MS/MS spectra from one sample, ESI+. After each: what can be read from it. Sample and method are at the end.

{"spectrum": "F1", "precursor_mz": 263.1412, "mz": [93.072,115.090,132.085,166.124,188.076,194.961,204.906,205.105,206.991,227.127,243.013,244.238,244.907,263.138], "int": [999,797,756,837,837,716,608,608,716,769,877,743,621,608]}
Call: Ion formula probably C11H23N2O3S+. This spectrum alone may not be enough to confirm it. Much of the strong signal is not assigned to this ion. RT = 124 s

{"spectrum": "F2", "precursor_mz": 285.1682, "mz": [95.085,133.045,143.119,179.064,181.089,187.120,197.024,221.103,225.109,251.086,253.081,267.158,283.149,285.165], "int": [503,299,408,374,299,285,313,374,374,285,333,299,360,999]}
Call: Mass differences fit H2O to 267.158. By mass alone: 143.119 C7H15N2O+. RT = 137 s

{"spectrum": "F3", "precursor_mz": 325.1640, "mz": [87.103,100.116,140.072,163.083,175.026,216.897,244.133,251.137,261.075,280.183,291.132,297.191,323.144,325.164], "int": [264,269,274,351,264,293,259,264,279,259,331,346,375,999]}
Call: The ion at 163.083 would be the monomer if this is a proton-bound dimer. By mass alone: 140.072 C7H10NO2+. RT = 151 s

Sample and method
Organism or sample type: Homo sapiens
Instrument: maXis
Method: C18 positive ESI, maXis Q-TOF
Clinical group: healthy
Treatment: personal products resumed
Material: skin swab, Foot
Time: week 9
Title: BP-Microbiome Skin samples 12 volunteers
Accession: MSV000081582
